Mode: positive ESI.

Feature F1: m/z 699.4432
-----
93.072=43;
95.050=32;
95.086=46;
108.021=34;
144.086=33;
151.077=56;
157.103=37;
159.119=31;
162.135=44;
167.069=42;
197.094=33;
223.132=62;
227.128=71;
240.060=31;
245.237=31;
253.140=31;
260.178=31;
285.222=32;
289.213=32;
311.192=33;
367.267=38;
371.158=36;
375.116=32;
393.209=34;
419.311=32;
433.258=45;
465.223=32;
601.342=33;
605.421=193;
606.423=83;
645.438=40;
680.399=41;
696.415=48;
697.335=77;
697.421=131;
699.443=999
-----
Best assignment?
Small ions: 95.086 C7H11+, 95.050 C6H7O+. Formula: undetermined. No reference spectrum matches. Elutes at 6.0 min.

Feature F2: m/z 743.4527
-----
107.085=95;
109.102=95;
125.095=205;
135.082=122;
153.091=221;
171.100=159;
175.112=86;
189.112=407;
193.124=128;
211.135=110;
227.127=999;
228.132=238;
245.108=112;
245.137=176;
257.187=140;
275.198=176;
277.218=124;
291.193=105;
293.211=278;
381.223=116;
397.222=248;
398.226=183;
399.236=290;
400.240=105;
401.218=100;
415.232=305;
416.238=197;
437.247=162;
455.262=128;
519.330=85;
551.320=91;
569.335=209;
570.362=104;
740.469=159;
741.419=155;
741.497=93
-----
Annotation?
Small ions: 109.102 C8H13+, 107.085 C8H11+. Formula: undetermined. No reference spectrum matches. Elutes at 5.8 min.

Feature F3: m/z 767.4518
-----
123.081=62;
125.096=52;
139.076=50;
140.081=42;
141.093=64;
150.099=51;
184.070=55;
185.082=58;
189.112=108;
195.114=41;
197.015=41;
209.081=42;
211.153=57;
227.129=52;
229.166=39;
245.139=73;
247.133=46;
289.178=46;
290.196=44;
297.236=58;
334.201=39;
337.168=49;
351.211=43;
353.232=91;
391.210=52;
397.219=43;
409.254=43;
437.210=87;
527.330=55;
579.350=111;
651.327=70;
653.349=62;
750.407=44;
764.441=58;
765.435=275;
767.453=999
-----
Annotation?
Best ion formula, uncertain: C39H68NaO13+. Another ion of the same compound would help confirm this. Elutes at 5.6 min.
Annotated peaks: m/z 123.081 C8H11O+ | m/z 125.096 C8H13O+ | m/z 139.076 C8H11O2+ | m/z 185.082 C9H13O4+ | m/z 189.112 C9H17O4+ | m/z 209.081 C11H13O4+ | m/z 227.129 C12H19O4+ | m/z 245.139 C12H21O5+ | m/z 247.133 C15H19O3+ | m/z 289.178 C16H26NaO3+ | m/z 351.211 C27H27+ | m/z 653.349 C32H54NaO12+ | m/z 767.453 C39H68NaO13+ precursor

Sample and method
Sample origin: Homo sapiens
Instrument: maXis
Study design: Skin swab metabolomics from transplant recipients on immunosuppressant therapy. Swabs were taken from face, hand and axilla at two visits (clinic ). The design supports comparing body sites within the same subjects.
Time: lab visit
Treatment: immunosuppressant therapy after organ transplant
Material: face skin swab
Method: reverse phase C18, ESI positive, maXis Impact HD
Clinical group: transplant recipients, chronic illness
Side: Left
Extract: methanol 100%
Project: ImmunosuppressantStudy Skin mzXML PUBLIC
